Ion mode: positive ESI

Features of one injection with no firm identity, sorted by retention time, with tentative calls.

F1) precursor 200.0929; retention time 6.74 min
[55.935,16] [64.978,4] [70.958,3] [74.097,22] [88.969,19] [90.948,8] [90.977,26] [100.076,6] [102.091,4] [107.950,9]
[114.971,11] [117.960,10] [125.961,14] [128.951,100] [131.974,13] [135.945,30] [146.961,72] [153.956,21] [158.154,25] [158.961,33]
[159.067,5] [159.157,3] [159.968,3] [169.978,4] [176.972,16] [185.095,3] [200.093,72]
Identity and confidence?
Small ions: 159.067 C8H7N4+, 100.076 C5H10NO+, 74.097 C4H12N+. Formula: undetermined. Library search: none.

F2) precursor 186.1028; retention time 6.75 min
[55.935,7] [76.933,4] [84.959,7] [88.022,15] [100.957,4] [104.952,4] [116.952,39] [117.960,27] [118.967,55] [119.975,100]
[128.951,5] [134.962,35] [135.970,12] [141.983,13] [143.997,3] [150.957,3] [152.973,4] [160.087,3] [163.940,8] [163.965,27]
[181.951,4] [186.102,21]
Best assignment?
Reads as inorganic or metal-containing ion. This scan alone may not settle the call.

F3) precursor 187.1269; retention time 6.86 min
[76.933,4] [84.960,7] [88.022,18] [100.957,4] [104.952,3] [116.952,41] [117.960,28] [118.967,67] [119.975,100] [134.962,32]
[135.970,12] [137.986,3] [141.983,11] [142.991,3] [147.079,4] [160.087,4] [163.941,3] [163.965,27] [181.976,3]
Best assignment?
Tentative composition C9H19N2S+. Some main peaks are unassigned, so the spectrum may be mixed.

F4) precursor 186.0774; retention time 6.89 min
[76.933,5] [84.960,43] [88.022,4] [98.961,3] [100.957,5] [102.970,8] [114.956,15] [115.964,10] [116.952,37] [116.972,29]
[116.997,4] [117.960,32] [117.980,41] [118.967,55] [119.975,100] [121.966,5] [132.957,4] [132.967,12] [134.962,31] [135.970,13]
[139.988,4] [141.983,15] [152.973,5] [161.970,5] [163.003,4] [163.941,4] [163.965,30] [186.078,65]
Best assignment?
Reads as inorganic or metal-containing ion.

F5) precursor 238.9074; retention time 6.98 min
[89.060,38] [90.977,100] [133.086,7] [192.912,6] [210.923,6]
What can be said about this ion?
Reads as inorganic or metal-containing ion.

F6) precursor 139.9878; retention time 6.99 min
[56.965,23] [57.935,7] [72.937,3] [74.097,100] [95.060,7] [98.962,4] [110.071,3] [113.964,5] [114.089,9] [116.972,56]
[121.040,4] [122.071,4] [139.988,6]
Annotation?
Reads as inorganic or metal-containing ion.

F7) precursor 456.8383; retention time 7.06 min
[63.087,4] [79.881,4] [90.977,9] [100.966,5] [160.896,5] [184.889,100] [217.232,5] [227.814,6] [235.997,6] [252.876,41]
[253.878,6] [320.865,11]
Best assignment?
Reads as inorganic or metal-containing ion.

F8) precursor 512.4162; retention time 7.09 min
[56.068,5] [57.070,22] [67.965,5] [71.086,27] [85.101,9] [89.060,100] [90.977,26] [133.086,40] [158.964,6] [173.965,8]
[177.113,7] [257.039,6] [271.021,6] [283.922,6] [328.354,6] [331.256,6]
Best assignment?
[M+NH4]+ of C26H54O8; probably Dodecylheptaglycol, CCCCCCCCCCCCOCCOCCOCCOCCOCCOCCOCCO or a near isomer. Likely class: Organooxygen compounds.
Structure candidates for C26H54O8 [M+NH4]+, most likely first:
Dodecylheptaglycol, CCCCCCCCCCCCOCCOCCOCCOCCOCCOCCOCCO 0.71
none of these 0.29
Fragment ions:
177.113: C8H17O4+
133.086: C6H13O3+
89.060: C4H9O2+
85.101: C6H13+
71.086: C5H11+
57.070: C4H9+
